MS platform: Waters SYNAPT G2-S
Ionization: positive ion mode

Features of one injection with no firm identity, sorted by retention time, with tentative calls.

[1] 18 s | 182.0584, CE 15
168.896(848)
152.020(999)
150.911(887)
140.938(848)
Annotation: Ion formula probably C7H13KNO2+. Another ion of the same compound would help confirm this. Some main peaks are unassigned, so the spectrum may be mixed. The spectrum may be mixed.

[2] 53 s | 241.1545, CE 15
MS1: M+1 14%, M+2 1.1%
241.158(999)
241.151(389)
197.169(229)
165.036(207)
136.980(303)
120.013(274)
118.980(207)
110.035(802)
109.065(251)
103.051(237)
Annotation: Ion formula probably C12H21N2O3+. A better scan would help confirm this. Some main peaks are unassigned, so the spectrum may be mixed.

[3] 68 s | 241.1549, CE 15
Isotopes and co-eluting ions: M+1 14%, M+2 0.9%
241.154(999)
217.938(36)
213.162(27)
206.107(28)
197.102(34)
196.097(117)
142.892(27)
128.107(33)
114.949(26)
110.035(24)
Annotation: Ion formula probably C12H21N2O3+. A better scan would help confirm this.

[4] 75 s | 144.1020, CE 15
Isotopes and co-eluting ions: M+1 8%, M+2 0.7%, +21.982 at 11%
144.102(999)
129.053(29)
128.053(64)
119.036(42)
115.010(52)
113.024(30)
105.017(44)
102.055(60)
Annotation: Ion formula probably C7H14NO2+.

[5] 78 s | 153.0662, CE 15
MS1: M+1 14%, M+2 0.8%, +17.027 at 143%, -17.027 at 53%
153.066(999) = C7H9N2O2+ (precursor)
136.040(332) = C7H6NO2+
135.056(116) = C7H7N2O+
124.067(45)
122.024(47) = C6H4NO2+
118.065(35)
110.065(35)
108.044(295) = C6H6NO+
107.903(50)
107.038(116)
Annotation: Likely N1-Methyl-2-pyridone-5-carboxamide, Cn1cc(C(N)=O)ccc1=O (C7H8N2O2, [M+H]+). Class: Pyridines and derivatives.
Ranked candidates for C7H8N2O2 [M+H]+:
N1-Methyl-2-pyridone-5-carboxamide, Cn1cc(C(N)=O)ccc1=O 73%
N1-Methyl-4-pyridone-3-carboxamide, Cn1ccc(=O)c(C(N)=O)c1 7%
something else 20%

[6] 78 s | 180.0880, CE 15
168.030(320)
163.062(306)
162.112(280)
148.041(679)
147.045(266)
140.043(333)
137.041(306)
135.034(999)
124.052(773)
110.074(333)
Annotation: Ion formula probably C7H10N5O+. A better scan would help confirm this. Some main peaks are unassigned, so the spectrum may be mixed.

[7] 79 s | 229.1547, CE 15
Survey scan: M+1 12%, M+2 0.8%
229.155(999) = C11H21N2O3+ (precursor)
170.079(22)
143.092(33)
142.087(682) = C7H12NO2+
124.075(26)
114.091(61) = C6H12NO+
111.891(34)
Annotation: [M]+ of C11H21N2O3; best candidate, uncertain: Tmap, CC(C(=O)N1CCCC1C(=O)[O-])[N+](C)(C)C.
Ranked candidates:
Tmap, CC(C(=O)N1CCCC1C(=O)[O-])[N+](C)(C)C as [M]+ 64%
C[N+](C)(C)CCC(=O)N1CCCC1C(=O)O as [M]+ (in silico) 3%
something else 33%

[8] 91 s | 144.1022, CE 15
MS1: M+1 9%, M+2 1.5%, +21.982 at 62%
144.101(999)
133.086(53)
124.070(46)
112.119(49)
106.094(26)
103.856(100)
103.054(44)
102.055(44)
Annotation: Ion formula C7H14NO2+; adduct and structure open. A better scan would help confirm this.

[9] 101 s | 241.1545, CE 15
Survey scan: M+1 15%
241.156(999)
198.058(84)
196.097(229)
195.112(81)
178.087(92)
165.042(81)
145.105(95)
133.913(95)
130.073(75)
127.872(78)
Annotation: Losses from the precursor: C2H7N to 196.097, C2H6O to 195.112. No confident formula. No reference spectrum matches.

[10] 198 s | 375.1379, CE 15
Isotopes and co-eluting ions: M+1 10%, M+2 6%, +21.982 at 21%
209.073(50)
180.028(77) = C8H6NO4+
179.038(36)
179.035(90)
178.032(999) = C9H8NOS+
151.040(51)
150.038(546) = C8H8NS+
109.011(229) = C6H5S+
Annotation: Likely formula C19H22N2O4S ([M+H]+, ion C19H23N2O4S+). Class: Benzothiazepines.

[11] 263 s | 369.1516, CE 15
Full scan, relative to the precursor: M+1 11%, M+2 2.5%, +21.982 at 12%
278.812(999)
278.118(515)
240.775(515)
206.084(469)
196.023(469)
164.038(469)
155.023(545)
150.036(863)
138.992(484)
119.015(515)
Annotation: Ion formula C16H26NaO8+; adduct and structure open. A better scan would help confirm this. Some main peaks are unassigned, so the spectrum may be mixed.

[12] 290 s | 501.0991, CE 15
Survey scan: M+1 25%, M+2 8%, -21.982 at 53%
501.102(360) = C22H22NaO12+ (precursor)
417.758(207)
342.842(75)
327.066(86)
326.076(116)
326.069(77)
325.069(999) = C16H14NaO6+
288.702(93)
199.018(240)
118.088(138)
Annotation: Ion formula probably C22H22NaO12+.

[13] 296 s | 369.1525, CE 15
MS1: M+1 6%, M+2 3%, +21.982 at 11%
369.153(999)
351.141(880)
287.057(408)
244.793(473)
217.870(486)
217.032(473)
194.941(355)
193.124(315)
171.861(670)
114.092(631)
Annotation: Ion formula probably C16H26NaO8+. A better scan would help confirm this. Some main peaks are unassigned, so the spectrum may be mixed.

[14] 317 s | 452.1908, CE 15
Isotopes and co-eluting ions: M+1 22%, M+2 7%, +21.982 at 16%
443.389(74)
277.183(120)
277.164(123)
277.145(98) = C16H21O4+
276.158(999)
275.151(99) = C13H23O6+
251.256(78)
168.006(70)
161.057(94)
133.067(73)
Annotation: Likely formula C22H29NO9 ([M+H]+, ion C22H30NO9+). Class: Organooxygen compounds. A better scan would help confirm this.

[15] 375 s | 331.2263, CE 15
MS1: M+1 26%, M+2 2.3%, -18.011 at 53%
219.137(420) = C14H19O2+
201.129(814)
201.055(460)
177.128(430) = C12H17O+
173.132(999) = C13H17+
159.046(365)
149.132(459) = C11H17+
131.087(859) = C10H11+
115.055(590) = C9H7+
105.071(659) = C8H9+
Annotation: Ion formula probably C21H31O3+.
Ranked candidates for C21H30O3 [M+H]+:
Bezisterim, C#CC1(O)CCC2C3C(O)C=C4CC(O)CCC4(C)C3CCC21C 24%
Furospongin 1, CC(=CCCc1ccoc1)CC(O)CC(C)CCCc1ccoc1 5%
C#CC1CCC2C3C(O)C=C4CC(O)CC(O)C4(C)C3CCC12C 4%
something else 67%

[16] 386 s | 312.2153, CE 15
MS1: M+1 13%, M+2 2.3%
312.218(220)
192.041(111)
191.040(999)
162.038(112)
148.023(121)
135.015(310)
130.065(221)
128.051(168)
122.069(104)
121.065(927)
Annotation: Ion formula probably C17H30NO4+. A better scan would help confirm this.

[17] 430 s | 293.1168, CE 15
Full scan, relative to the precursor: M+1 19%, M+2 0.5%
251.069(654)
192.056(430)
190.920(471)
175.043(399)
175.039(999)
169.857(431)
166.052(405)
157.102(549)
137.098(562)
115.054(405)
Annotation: Ion formula probably C19H17O3+. Some main peaks are unassigned, so the spectrum may be mixed.

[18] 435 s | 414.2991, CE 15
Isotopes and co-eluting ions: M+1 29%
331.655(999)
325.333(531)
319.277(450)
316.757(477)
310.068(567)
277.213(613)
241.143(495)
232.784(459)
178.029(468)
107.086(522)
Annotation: Ion formula C26H40NO3+; adduct and structure open. A better scan would help confirm this. Some main peaks are unassigned, so the spectrum may be mixed.

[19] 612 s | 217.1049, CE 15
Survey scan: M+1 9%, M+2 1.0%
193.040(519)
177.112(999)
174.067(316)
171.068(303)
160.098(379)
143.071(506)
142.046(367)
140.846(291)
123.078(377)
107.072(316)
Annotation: No confident formula. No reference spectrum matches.

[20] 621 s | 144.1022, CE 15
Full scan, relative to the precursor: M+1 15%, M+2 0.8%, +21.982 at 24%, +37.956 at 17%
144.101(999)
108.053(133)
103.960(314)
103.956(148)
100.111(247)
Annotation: Ion formula probably C7H14NO2+. A better scan would help confirm this.

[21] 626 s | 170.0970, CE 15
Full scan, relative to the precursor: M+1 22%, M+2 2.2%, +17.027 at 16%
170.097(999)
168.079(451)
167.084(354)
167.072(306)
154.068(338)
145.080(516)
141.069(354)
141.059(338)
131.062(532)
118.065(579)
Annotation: Ion formula probably C12H12N+. A better scan would help confirm this.

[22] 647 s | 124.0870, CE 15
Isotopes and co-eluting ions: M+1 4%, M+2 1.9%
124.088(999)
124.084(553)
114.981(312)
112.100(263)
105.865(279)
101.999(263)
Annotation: Ion formula probably C6H10N3+. A better scan would help confirm this.

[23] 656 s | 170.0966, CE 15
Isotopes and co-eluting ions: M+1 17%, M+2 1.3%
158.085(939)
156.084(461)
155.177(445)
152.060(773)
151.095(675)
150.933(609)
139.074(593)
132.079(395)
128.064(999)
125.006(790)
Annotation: Ion formula probably C12H12N+. A better scan would help confirm this. Some main peaks are unassigned, so the spectrum may be mixed.

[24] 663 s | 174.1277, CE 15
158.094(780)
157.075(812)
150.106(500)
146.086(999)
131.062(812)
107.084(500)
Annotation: Ion formula probably C12H16N+. Some main peaks are unassigned, so the spectrum may be mixed. The spectrum may be mixed.

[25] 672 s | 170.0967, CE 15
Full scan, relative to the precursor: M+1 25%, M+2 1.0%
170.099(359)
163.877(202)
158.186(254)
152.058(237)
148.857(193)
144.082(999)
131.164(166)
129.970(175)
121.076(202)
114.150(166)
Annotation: Ion formula C12H12N+; adduct and structure open. A better scan would help confirm this. Some main peaks are unassigned, so the spectrum may be mixed.

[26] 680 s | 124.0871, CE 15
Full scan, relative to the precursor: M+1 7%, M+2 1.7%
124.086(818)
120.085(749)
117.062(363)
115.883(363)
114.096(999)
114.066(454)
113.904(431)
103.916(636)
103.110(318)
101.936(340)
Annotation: Ion formula probably C6H10N3+. A better scan would help confirm this. Some main peaks are unassigned, so the spectrum may be mixed.

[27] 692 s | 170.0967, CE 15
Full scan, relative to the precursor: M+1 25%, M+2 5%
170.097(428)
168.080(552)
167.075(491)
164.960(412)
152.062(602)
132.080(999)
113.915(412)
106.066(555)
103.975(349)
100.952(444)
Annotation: Ion formula C12H12N+; adduct and structure open. A better scan would help confirm this.

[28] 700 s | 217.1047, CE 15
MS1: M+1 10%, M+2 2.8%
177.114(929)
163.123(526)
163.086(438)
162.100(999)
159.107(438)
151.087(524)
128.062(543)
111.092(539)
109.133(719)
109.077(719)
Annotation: Small ions: 111.092 C6H11N2+. No confident formula. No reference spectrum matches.

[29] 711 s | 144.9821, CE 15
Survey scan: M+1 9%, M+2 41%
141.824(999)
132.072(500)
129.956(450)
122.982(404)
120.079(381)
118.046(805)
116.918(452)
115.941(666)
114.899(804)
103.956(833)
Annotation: Ion formula probably C5H2N2NaS+. A better scan would help confirm this. Some main peaks are unassigned, so the spectrum may be mixed.

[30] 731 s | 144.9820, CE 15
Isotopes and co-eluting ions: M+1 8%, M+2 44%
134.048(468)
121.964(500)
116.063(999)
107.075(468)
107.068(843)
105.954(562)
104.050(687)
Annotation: Ion formula probably C5H2N2NaS+. A better scan would help confirm this. Some main peaks are unassigned, so the spectrum may be mixed.
